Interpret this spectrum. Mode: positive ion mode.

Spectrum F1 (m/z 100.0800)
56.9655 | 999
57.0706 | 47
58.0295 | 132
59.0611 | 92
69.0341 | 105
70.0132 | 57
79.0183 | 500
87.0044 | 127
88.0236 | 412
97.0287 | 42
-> Unassigned. Retention time: 143 s.

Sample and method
Acquired on: Q Exactive
Preparation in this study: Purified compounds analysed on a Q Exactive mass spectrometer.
Run details: run type: standard; method: Q Exactive
Study: Theonella swinhoei standards
MassIVE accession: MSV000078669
